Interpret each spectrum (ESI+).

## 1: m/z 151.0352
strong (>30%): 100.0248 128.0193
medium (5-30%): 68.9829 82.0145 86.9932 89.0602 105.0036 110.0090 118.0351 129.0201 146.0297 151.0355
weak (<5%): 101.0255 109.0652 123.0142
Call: Probably not a sample metabolite as such: magnesium adduct ion, MgC5H7N2O2+. Confidence 0.79. tR 2256 s.

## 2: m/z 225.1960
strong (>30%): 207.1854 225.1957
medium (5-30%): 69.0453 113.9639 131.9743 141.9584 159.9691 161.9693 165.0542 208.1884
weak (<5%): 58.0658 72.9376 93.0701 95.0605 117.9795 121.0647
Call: Likely formula C13H24N2O ([M+H]+, ion C13H25N2O+). Confidence 0.83. tR 2259 s.
Peak formulas, by exact mass: m/z 69.0453 C3H5N2+ (loss of C10H20O) | m/z 93.0701 C7H9+ (loss of C6H16N2O) | m/z 95.0605 C5H7N2+ (loss of C8H18O) | m/z 121.0647 C8H9O+ (loss of C5H16N2) | m/z 207.1854 C13H23N2+ (loss of H2O) | m/z 225.1957 C13H25N2O+ precursor
Possible structures for C13H24N2O [M+H]+ (probability): 1-(1H-imidazol-2-yl)decan-1-ol, CCCCCCCCCC(O)c1ncc[nH]1 0.24 | 1-(1H-imidazol-2-yl)decan-2-ol, CCCCCCCCC(O)Cc1ncc[nH]1 0.10 | CCCCCCCCCC(O)c1cnc[nH]1 (in silico) 0.03 | something else 0.63

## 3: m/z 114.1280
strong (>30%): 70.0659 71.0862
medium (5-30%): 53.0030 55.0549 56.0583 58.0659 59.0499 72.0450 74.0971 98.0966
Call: Ion formula probably C7H16N+. Confidence 0.67. tR 2252 s.
Peak formulas, by exact mass: m/z 55.0549 C4H7+ (loss of C3H9N) | m/z 58.0659 C3H8N+ (loss of C4H8) | m/z 70.0659 C4H8N+ (loss of C3H8) | m/z 71.0862 C5H11+ (loss of C2H5N) | m/z 74.0971 C4H12N+ (loss of C3H4) | m/z 98.0966 C6H12N+ (loss of CH4)

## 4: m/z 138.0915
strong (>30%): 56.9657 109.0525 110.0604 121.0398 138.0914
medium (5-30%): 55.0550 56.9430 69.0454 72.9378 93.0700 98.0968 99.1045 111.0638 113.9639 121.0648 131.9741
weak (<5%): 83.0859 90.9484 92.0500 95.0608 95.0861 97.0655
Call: Likely formula C8H11NO ([M+H]+, ion C8H12NO+). tR 2264 s.

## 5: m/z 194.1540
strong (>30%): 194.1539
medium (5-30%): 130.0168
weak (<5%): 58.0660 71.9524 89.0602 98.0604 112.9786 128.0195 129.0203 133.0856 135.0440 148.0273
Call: Ion formula probably C12H20NO+. This spectrum alone may not be enough to confirm it. tR 2259 s.

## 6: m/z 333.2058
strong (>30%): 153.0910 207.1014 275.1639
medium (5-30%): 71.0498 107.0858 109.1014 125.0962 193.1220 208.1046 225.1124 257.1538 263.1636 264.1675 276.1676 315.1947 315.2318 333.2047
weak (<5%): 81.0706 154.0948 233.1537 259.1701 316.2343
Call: Tentatively Cannabichromanon, CCCCCc1cc(O)c2c(c1)OC(C)(C)C(CCC(C)=O)C2=O or a related isomer (C20H28O4, [M+H]+). Likely class: Benzopyrans. Confidence 0.52. tR 2252 s.
Peak formulas, by exact mass: m/z 71.0498 C4H7O+ | m/z 107.0858 C8H11+ | m/z 109.1014 C8H13+ | m/z 125.0962 C8H13O+ | m/z 153.0910 C9H13O2+ (loss of C11H16O2) | m/z 193.1220 C12H17O2+ (loss of C8H12O2) | m/z 207.1014 C12H15O3+ (loss of C8H14O) | m/z 225.1124 C12H17O4+ (loss of C8H12) | m/z 257.1538 C17H21O2+ (loss of C3H8O2) | m/z 263.1636 C16H23O3+ (loss of C4H6O) | m/z 275.1639 C17H23O3+ (loss of C3H6O) | m/z 315.1947 C20H27O3+ (loss of H2O) | m/z 333.2047 C20H29O4+ precursor
Possible structures for C20H28O4 [M+H]+ (probability): Cannabichromanon, CCCCCc1cc(O)c2c(c1)OC(C)(C)C(CCC(C)=O)C2=O 0.33 | something else 0.67

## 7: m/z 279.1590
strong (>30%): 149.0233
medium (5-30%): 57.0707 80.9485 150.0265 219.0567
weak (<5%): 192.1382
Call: Likely formula C16H22O4 ([M+H]+, ion C16H23O4+). Likely class: Benzene and substituted derivatives. This scan alone may not settle the call. Confidence 0.74. tR 2259 s.
Peak formulas, by exact mass: m/z 57.0707 C4H9+ | m/z 149.0233 C8H5O3+ (loss of C8H18O)
Possible structures for C16H22O4 [M+H]+ (probability): O=C1CCC2(CC1)OOC1(O2)C2CC3CC(C2)CC1C3 0.38 | Dibutyl phthalate, CCCCOC(=O)c1ccccc1C(=O)OCCCC 0.15 | Diisobutyl phthalate, CC(C)COC(=O)c1ccccc1C(=O)OCC(C)C 0.06 | something else 0.41

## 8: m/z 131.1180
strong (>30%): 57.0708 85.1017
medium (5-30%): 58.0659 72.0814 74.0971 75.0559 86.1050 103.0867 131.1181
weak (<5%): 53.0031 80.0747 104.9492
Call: Likely formula C6H14N2O ([M+H]+, ion C6H15N2O+). Confidence 0.93. tR 2266 s.
Peak formulas, by exact mass: m/z 57.0708 C4H9+ (loss of C2H6N2O) | m/z 58.0659 C3H8N+ (loss of C3H7NO) | m/z 72.0814 C4H10N+ (loss of C2H5NO) | m/z 74.0971 C4H12N+ (loss of C2H3NO) | m/z 75.0559 C2H7N2O+ (loss of C4H8) | m/z 103.0867 C4H11N2O+ (loss of C2H4) | m/z 131.1181 C6H15N2O+ precursor
Possible structures for C6H14N2O [M+H]+ (probability): N-butyl-N-ethylnitrous amide, CCCCN(CC)N=O 0.31 | something else 0.69

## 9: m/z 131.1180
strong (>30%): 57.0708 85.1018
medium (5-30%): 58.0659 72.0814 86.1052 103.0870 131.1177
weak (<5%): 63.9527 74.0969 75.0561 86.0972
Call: Likely formula C6H14N2O ([M+H]+, ion C6H15N2O+). Confidence 0.93. tR 2257 s.
Peak formulas, by exact mass: m/z 57.0708 C4H9+ (loss of C2H6N2O) | m/z 58.0659 C3H8N+ (loss of C3H7NO) | m/z 72.0814 C4H10N+ (loss of C2H5NO) | m/z 103.0870 C4H11N2O+ (loss of C2H4) | m/z 131.1177 C6H15N2O+ precursor
Possible structures for C6H14N2O [M+H]+ (probability): N-butyl-N-ethylnitrous amide, CCCCN(CC)N=O 0.31 | something else 0.69

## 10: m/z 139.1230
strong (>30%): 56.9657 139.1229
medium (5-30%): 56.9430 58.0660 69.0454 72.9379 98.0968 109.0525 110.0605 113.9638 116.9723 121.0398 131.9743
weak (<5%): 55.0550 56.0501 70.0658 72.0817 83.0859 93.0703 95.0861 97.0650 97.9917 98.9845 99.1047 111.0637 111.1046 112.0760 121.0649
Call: Ion formula probably C8H15N2+. This spectrum alone may not be enough to confirm it. tR 2260 s.

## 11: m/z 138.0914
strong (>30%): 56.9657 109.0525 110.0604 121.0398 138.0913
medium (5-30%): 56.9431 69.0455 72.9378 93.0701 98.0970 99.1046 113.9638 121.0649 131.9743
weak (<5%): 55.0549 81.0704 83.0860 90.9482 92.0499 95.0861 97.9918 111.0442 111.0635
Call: Likely formula C8H11NO ([M+H]+, ion C8H12NO+). tR 2253 s.

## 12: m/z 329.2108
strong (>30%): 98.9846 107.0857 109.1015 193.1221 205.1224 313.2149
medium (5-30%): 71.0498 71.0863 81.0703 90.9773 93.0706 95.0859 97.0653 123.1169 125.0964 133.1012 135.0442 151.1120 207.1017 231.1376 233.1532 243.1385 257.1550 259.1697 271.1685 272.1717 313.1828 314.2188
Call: Likely formula C21H28O3 ([M+H]+, ion C21H29O3+). Confidence 0.75. tR 2268 s.
Peak formulas, by exact mass: m/z 71.0498 C4H7O+ | m/z 71.0863 C5H11+ | m/z 81.0703 C6H9+ | m/z 93.0706 C7H9+ | m/z 95.0859 C7H11+ | m/z 97.0653 C6H9O+ | m/z 107.0857 C8H11+ | m/z 109.1015 C8H13+ | m/z 123.1169 C9H15+ | m/z 125.0964 C8H13O+ | m/z 133.1012 C10H13+ (loss of C11H16O3) | m/z 135.0442 C8H7O2+ (loss of C13H22O) | m/z 151.1120 C10H15O+ (loss of C11H14O2) | m/z 193.1221 C12H17O2+ (loss of C9H12O) | m/z 205.1224 C13H17O2+ (loss of C8H12O) | m/z 207.1017 C12H15O3+ (loss of C9H14) | m/z 231.1376 C15H19O2+ (loss of C6H10O) | m/z 233.1532 C15H21O2+ (loss of C6H8O) | m/z 243.1385 C16H19O2+ (loss of C5H10O) | m/z 259.1697 C17H23O2+ (loss of C4H6O) | m/z 271.1685 C18H23O2+ (loss of C3H6O)

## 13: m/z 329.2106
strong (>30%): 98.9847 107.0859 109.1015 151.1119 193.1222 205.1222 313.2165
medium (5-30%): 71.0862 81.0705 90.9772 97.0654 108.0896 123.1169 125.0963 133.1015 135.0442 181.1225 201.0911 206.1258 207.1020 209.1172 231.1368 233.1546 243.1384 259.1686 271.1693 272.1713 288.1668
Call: Likely formula C21H28O3 ([M+H]+, ion C21H29O3+). Confidence 0.75. tR 2258 s.
Peak formulas, by exact mass: m/z 71.0862 C5H11+ | m/z 81.0705 C6H9+ | m/z 97.0654 C6H9O+ | m/z 107.0859 C8H11+ | m/z 109.1015 C8H13+ | m/z 123.1169 C9H15+ | m/z 125.0963 C8H13O+ | m/z 133.1015 C10H13+ (loss of C11H16O3) | m/z 135.0442 C8H7O2+ (loss of C13H22O) | m/z 151.1119 C10H15O+ (loss of C11H14O2) | m/z 181.1225 C11H17O2+ (loss of C10H12O) | m/z 193.1222 C12H17O2+ (loss of C9H12O) | m/z 201.0911 C13H13O2+ (loss of C8H16O) | m/z 205.1222 C13H17O2+ (loss of C8H12O) | m/z 207.1020 C12H15O3+ (loss of C9H14) | m/z 209.1172 C12H17O3+ (loss of C9H12) | m/z 243.1384 C16H19O2+ (loss of C5H10O) | m/z 259.1686 C17H23O2+ (loss of C4H6O) | m/z 271.1693 C18H23O2+ (loss of C3H6O)

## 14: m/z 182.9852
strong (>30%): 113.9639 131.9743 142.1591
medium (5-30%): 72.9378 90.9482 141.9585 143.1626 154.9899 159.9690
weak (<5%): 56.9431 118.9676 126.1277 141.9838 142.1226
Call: Reads as inorganic or metal-containing ion. Confidence 0.80. tR 2258 s.

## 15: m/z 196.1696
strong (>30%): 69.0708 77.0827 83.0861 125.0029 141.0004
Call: Ion formula C12H22NO+; adduct and structure open. This scan alone may not settle the call. tR 2254 s.

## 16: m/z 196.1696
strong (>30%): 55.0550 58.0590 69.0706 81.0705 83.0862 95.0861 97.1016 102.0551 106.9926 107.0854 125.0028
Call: Ion formula C12H22NO+; adduct and structure open. Confidence 0.99. tR 2264 s.
Peak formulas, by exact mass: m/z 55.0550 C4H7+ (loss of C8H15NO) | m/z 69.0706 C5H9+ (loss of C7H13NO) | m/z 81.0705 C6H9+ (loss of C6H13NO) | m/z 83.0862 C6H11+ (loss of C6H11NO) | m/z 95.0861 C7H11+ (loss of C5H11NO) | m/z 97.1016 C7H13+ (loss of C5H9NO) | m/z 107.0854 C8H11+ (loss of C4H11NO)

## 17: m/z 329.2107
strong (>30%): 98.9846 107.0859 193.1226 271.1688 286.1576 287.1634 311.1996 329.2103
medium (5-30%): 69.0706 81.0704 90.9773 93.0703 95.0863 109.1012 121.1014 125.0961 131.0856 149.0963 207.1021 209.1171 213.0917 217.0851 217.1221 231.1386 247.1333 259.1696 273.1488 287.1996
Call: Likely formula C21H28O3 ([M+H]+, ion C21H29O3+). Likely class: Benzopyrans. Confidence 0.83. tR 2260 s.
Peak formulas, by exact mass: m/z 69.0706 C5H9+ | m/z 81.0704 C6H9+ | m/z 93.0703 C7H9+ | m/z 95.0863 C7H11+ | m/z 107.0859 C8H11+ | m/z 109.1012 C8H13+ | m/z 121.1014 C9H13+ | m/z 125.0961 C8H13O+ | m/z 131.0856 C10H11+ (loss of C11H18O3) | m/z 149.0963 C10H13O+ (loss of C11H16O2) | m/z 193.1226 C12H17O2+ (loss of C9H12O) | m/z 207.1021 C12H15O3+ (loss of C9H14) | m/z 209.1171 C12H17O3+ (loss of C9H12) | m/z 213.0917 C14H13O2+ (loss of C7H16O) | m/z 217.0851 C13H13O3+ (loss of C8H16) | m/z 217.1221 C14H17O2+ (loss of C7H12O) | m/z 231.1386 C15H19O2+ (loss of C6H10O) | m/z 247.1333 C15H19O3+ (loss of C6H10) | m/z 259.1696 C17H23O2+ (loss of C4H6O) | m/z 271.1688 C18H23O2+ (loss of C3H6O) | m/z 273.1488 C17H21O3+ (loss of C4H8) | m/z 287.1634 C18H23O3+ (loss of C3H6) | m/z 287.1996 C19H27O2+ (loss of C2H2O) | m/z 311.1996 C21H27O2+ (loss of H2O) | m/z 329.2103 C21H29O3+ precursor
Possible structures for C21H28O3 [M+H]+ (probability): CCCCCc1cc(O)c2c(c1)OC(C)(C)C1=C2C(=O)C(C)CC1 0.08 | CCCCCc1cc(O)c2c(c1)OC(C)(C)C1=C2CC(C)CC1=O 0.08 | something else 0.84

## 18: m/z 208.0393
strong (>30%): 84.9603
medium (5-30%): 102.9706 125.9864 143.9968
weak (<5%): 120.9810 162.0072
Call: Probably not a sample metabolite as such: calcium adduct ion, CaC7H10N3O2+. Confidence 0.80. tR 2252 s.

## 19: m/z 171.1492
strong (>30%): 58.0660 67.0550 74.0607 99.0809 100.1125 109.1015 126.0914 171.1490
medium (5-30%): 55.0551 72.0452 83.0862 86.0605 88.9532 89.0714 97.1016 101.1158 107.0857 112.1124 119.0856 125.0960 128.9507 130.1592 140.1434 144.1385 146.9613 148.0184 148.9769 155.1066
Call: Likely formula C9H18N2O ([M+H]+, ion C9H19N2O+). Confidence 0.86. tR 2252 s.
Peak formulas, by exact mass: m/z 55.0551 C4H7+ (loss of C5H12N2O) | m/z 58.0660 C3H8N+ (loss of C6H11NO) | m/z 67.0550 C5H7+ (loss of C4H12N2O) | m/z 72.0452 C3H6NO+ (loss of C6H13N) | m/z 74.0607 C3H8NO+ (loss of C6H11N) | m/z 83.0862 C6H11+ (loss of C3H8N2O) | m/z 86.0605 C4H8NO+ (loss of C5H11N) | m/z 89.0714 C3H9N2O+ (loss of C6H10) | m/z 97.1016 C7H13+ (loss of C2H6N2O) | m/z 99.0809 C6H11O+ (loss of C3H8N2) | m/z 100.1125 C6H14N+ (loss of C3H5NO) | m/z 107.0857 C8H11+ (loss of CH8N2O) | m/z 109.1015 C8H13+ (loss of CH6N2O) | m/z 112.1124 C7H14N+ (loss of C2H5NO) | m/z 125.0960 C8H13O+ (loss of CH6N2) | m/z 126.0914 C7H12NO+ (loss of C2H7N) | m/z 144.1385 C8H18NO+ (loss of HCN) | m/z 171.1490 C9H19N2O+ precursor

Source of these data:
Species named by the depositors: Water
Method: in-house method, reversed-phase LC-HRMS
Material: drinking water passive sampler extract
